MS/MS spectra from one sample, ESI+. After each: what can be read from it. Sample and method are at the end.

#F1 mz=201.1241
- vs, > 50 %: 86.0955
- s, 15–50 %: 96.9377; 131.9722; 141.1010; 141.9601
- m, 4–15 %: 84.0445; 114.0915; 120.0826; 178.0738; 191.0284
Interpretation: Ion formula C9H17N2O3+; adduct and structure open. This scan alone may not settle the call. Retention 88 s.

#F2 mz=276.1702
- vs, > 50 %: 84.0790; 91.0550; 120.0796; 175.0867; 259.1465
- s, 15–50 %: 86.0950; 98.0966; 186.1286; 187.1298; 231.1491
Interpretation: Ion formula probably C15H22N3O2+. Retention 89 s.

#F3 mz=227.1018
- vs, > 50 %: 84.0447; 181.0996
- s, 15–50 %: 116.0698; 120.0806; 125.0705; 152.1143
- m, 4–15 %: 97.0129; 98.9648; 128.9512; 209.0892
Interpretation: Ion formula probably C10H15N2O4+. Class: Carboxylic acids and derivatives. Retention 90 s.
Peaks: 125.0705 C6H9N2O+ | 120.0806 C8H10N+ | 116.0698 C5H10NO2+ | 84.0447 C4H6NO+

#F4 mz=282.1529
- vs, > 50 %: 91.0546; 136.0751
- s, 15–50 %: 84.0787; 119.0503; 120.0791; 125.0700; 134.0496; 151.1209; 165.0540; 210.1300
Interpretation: Low-mass fragments fit 91.0546 C7H7+. Retention 90 s.

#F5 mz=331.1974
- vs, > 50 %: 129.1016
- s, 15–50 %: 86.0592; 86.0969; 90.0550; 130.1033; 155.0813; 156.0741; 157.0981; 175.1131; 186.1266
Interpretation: Ion formula probably C14H27N4O5+. This scan alone may not settle the call. Retention 93 s.
Ranked candidates for C14H26N4O5 [M+H]+: 0.11 Leu-Gln-Ala, CC(C)CC(N)C(=O)NC(CCC(N)=O)C(=O)NC(C)C(=O)O | 0.05 Ile-Gln-Ala, CCC(C)C(N)C(=O)NC(CCC(N)=O)C(=O)NC(C)C(=O)O | 0.03 Ala-Gln-Ile, CCC(C)C(NC(=O)C(CCC(N)=O)NC(=O)C(C)N)C(=O)O | 0.81 not listed
Peaks: 186.1266 C13H16N+ | 155.0813 C7H11N2O2+ | 129.1016 C6H13N2O+ | 90.0550 C3H8NO2+ | 86.0969 C5H12N+ | 86.0592 C4H8NO+

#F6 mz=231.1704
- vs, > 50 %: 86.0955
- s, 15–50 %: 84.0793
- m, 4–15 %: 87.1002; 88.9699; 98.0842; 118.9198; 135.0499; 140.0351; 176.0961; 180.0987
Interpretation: Likely formula C11H22N2O3 ([M+H]+, ion C11H23N2O3+). Class: Carboxylic acids and derivatives. Retention 97 s.
Peaks: 86.0955 C5H12N+

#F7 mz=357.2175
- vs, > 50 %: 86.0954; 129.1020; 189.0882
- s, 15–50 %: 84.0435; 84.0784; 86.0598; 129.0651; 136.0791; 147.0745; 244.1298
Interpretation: Ion formula probably C21H29N2O3+. Retention 97 s.

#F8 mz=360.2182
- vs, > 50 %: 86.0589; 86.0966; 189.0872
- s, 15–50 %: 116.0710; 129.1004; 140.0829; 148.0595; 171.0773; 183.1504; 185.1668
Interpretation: Ion formula probably C21H30NO4+. This scan alone may not settle the call. Retention 98 s.

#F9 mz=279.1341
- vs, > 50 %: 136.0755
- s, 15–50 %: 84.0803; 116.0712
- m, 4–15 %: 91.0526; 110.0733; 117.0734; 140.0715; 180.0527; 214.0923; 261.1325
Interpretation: Likely formula C14H18N2O4 ([M+H]+, ion C14H19N2O4+). Class: Carboxylic acids and derivatives. Retention 102 s.
Peaks: 136.0755 C8H10NO+ | 116.0712 C5H10NO2+ | 84.0803 C5H10N+

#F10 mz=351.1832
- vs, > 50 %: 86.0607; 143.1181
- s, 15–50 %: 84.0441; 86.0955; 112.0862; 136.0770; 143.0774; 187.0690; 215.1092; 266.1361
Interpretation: Ion formula probably C19H28ClN2O2+. This scan alone may not settle the call. Retention 103 s.

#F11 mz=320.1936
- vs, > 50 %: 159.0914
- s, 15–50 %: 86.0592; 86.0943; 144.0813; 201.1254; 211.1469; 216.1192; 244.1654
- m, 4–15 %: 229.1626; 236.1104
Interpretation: Low-mass fragments fit 86.0592 C4H8NO+. Retention 103 s.

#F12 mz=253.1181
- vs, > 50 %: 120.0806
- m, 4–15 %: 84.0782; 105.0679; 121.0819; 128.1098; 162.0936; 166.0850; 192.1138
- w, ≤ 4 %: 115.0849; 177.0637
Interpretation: Likely formula C12H16N2O4 ([M+H]+, ion C12H17N2O4+). Retention 104 s.
Peaks: 120.0806 C8H10N+

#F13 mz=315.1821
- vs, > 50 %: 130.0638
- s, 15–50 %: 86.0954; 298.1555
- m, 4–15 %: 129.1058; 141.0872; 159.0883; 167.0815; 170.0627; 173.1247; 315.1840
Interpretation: Ion formula probably C17H23N4O2+. This scan alone may not settle the call. Retention 106 s.

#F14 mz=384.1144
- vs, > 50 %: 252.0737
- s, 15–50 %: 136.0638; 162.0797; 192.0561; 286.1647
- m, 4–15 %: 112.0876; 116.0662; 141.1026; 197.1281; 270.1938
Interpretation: Tentatively S-N6-succinyladenosine, O=C(O)CC(Nc1ncnc2c1ncn2C1OC(CO)C(O)C1O)C(=O)O (C14H17N5O8, [M+H]+). Retention 110 s.
Ranked candidates for C14H17N5O8 [M+H]+: 0.65 S-N6-succinyladenosine, O=C(O)CC(Nc1ncnc2c1ncn2C1OC(CO)C(O)C1O)C(=O)O | 0.35 not listed
Peaks: 141.1026 C7H13N2O+ | 136.0638 C7H8N2O+• | 112.0876 C5H10N3+

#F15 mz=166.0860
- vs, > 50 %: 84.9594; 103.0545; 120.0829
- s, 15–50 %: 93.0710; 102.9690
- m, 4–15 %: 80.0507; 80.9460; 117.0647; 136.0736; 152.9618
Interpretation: Ion formula C9H12NO2+; adduct and structure open. This scan alone may not settle the call. Retention 113 s.

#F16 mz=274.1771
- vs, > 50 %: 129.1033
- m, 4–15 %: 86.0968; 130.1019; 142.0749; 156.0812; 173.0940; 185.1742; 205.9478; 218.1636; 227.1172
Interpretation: Ion formula probably C12H24N3O4+. This scan alone may not settle the call. Retention 114 s.

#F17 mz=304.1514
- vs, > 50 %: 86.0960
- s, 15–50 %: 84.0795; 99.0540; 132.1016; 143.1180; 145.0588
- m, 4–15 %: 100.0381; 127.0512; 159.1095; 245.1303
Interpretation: Ion formula C12H22N3O6+; adduct and structure open. This scan alone may not settle the call. Retention 115 s.
Ranked candidates for C12H21N3O6 [M+H]+: 0.19 Asp-Gly-Leu, CC(C)CC(NC(=O)CNC(=O)C(N)CC(=O)O)C(=O)O | 0.07 Gly-Asp-Leu, CC(C)CC(NC(=O)C(CC(=O)O)NC(=O)CN)C(=O)O | 0.06 Asp-Gly-Ile, CCC(C)C(NC(=O)CNC(=O)C(N)CC(=O)O)C(=O)O | 0.03 CC(C)CC(N)C(=O)NC(CC(C(=O)O)C(=O)O)C(N)=O (in silico) | 0.65 not listed
Peaks: 143.1180 C7H15N2O+ | 132.1016 C6H14NO2+ | 86.0960 C5H12N+

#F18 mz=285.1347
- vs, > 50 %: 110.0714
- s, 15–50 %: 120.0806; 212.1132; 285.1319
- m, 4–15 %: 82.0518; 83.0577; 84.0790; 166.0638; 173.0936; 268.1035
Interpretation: Likely formula C15H16N4O2 ([M+H]+, ion C15H17N4O2+). Retention 115 s.
Ranked candidates: 0.31 CYCLO(-HIS-PHE), O=C1NC(Cc2cnc[nH]2)C(=O)NC1Cc1ccccc1 as [M+H]+ | 0.05 Histidinyl-Phenylalanine, NC(Cc1cnc[nH]1)C(=O)NC(Cc1ccccc1)C(=O)O as [M+H-H2O]+ | 0.64 not listed
Peaks: 285.1319 precursor | 173.0936 C10H11N3+• | 120.0806 C8H10N+ | 110.0714 C5H8N3+

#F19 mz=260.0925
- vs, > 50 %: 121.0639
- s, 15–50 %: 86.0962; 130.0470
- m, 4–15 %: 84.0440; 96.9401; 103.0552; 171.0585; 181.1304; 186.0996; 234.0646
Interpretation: Likely formula C14H13NO4 ([M+H]+, ion C14H14NO4+). Retention 116 s.
Peaks: 121.0639 C8H9O+ | 84.0440 C4H6NO+

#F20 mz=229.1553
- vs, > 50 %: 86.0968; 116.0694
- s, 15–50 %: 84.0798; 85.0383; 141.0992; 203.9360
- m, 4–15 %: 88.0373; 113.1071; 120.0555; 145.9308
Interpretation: Ion formula probably C11H21N2O3+. Retention 118 s.

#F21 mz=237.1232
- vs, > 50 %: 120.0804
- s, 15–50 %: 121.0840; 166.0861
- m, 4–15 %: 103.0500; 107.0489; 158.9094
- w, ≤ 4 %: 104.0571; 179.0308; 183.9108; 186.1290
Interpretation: Likely formula C12H16N2O3 ([M+H]+, ion C12H17N2O3+). Retention 120 s.
Ranked candidates for C12H16N2O3 [M+H]+: 0.06 Ala-phe, CC(N)C(=O)NC(Cc1ccccc1)C(=O)O | 0.05 beta-Ala-Phe, NCCC(=O)NC(Cc1ccccc1)C(=O)O | 0.89 not listed
Peaks: 166.0861 C9H12NO2+ (C3H5NO lost) | 120.0804 C8H10N+ | 107.0489 C7H7O+ | 103.0500 C3H7N2O2+

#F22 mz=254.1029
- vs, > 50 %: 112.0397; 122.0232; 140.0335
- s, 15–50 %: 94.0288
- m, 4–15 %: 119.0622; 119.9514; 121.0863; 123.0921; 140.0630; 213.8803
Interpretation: Likely formula C12H15NO5 ([M+H]+, ion C12H16NO5+). Retention 122 s.
Peaks: 140.0335 C6H6NO3+ | 122.0232 C6H4NO2+ | 112.0397 C5H6NO2+ | 94.0288 C5H4NO+

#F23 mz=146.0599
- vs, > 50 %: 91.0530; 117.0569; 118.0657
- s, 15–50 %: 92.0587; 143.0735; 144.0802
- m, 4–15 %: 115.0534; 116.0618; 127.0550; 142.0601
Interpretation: Ion formula C9H8NO+; adduct and structure open. This scan alone may not settle the call. Retention 123 s.

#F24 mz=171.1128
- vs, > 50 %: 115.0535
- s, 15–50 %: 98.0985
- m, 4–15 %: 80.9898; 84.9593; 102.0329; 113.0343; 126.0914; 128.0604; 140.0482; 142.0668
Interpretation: Ion formula probably C8H15N2O2+. Some main peaks are unassigned, so the spectrum may be mixed. Retention 124 s.

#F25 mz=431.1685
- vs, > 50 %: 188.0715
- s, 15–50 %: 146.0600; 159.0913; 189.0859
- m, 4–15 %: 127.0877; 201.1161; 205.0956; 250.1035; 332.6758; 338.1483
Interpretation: Ion formula probably C22H24N4NaO4+. This ion alone may not settle the call. Retention 127 s.

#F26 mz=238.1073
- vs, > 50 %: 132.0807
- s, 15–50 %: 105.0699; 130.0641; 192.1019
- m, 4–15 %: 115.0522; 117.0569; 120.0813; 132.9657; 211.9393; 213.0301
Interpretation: Tentatively 2-[(2-methoxyacetyl)amino]-3-phenylpropanoic acid, COCC(=O)NC(Cc1ccccc1)C(=O)O or a related isomer (C12H15NO4, [M+H]+). Class: Carboxylic acids and derivatives. Retention 129 s.
Ranked candidates for C12H15NO4 [M+H]+: 0.34 2-[(2-methoxyacetyl)amino]-3-phenylpropanoic acid, COCC(=O)NC(Cc1ccccc1)C(=O)O | 0.05 N-lactoyl-phenylalanine, CC(O)C(=O)NC(Cc1ccccc1)C(=O)O | 0.61 not listed
Peaks: 192.1019 C11H14NO2+ (CH2O2 lost) | 132.0807 C9H10N+ | 130.0641 C9H8N+ | 120.0813 C8H10N+ | 105.0699 C8H9+

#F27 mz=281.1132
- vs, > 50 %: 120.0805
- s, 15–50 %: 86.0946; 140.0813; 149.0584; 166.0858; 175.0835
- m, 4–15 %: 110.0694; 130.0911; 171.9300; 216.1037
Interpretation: Tentatively Asp-Phe, NC(CC(=O)O)C(=O)NC(Cc1ccccc1)C(=O)O or a related isomer (C13H16N2O5, [M+H]+). Retention 129 s.

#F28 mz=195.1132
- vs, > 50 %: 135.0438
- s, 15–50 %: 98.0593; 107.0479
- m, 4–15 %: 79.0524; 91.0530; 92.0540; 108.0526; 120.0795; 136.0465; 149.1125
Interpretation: Ion formula C10H15N2O2+; adduct and structure open. This scan alone may not settle the call. Retention 132 s.
Ranked candidates for C10H14N2O2 [M+H]+: 0.42 O=C1C2CCCN2C(=O)C2CCCN12 | 0.04 C=CCC1NC(=O)C2CCCN2C1=O | 0.03 3,6-bis(prop-2-enyl)piperazine-2,5-dione, C=CCC1NC(=O)C(CC=C)NC1=O | 0.51 not listed
Peaks: 135.0438 C8H7O2+ (C2H8N2 lost) | 98.0593 C5H8NO+ (C5H7NO lost)

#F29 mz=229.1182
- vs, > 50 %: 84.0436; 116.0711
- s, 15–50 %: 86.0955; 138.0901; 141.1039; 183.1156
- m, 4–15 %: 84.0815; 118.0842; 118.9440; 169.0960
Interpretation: Likely formula C10H16N2O4 ([M+H]+, ion C10H17N2O4+). Class: Carboxylic acids and derivatives. Retention 133 s.
Peaks: 169.0960 C8H13N2O2+ (C2H4O2 lost) | 138.0901 C8H12NO+ (C2H5NO3 lost) | 116.0711 C5H10NO2+ | 86.0955 C5H12N+ | 84.0815 C5H10N+ | 84.0436 C4H6NO+

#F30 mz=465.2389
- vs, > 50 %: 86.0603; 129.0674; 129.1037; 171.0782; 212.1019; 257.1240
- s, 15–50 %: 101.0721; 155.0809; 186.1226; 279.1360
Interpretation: Low-mass fragments fit 86.0603 C4H8NO+. Retention 133 s.

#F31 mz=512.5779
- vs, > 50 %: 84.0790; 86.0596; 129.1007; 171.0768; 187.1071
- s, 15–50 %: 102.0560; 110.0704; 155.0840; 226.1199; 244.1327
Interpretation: Low-mass fragments fit 110.0704 C5H8N3+, 86.0596 C4H8NO+. Retention 133 s.

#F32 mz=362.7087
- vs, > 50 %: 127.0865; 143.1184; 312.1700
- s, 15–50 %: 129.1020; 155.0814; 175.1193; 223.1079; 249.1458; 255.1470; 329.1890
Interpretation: Low-mass fragments fit 143.1184 C7H15N2O+. Retention 133 s.

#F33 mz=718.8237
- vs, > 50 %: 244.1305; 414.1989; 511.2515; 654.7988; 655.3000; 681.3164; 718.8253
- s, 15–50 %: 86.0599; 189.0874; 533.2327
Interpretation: Low-mass fragments fit 86.0599 C4H8NO+. Retention 134 s.

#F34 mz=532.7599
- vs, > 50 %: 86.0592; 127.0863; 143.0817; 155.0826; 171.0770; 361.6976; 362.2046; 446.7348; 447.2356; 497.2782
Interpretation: Low-mass fragments fit 86.0592 C4H8NO+. Retention 135 s.

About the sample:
Sample origin: Gardnerella vaginalis
Instrument: maXis
Sample: medium: fecal culture medium with bile salts; material: bacterial culture; method: polar C18 reverse phase, positive ESI, maXis Q-ToF; time: 72 h anaerobic incubation; extract: methanol; strain: Gardnerella vaginalis JCP8017A
Study: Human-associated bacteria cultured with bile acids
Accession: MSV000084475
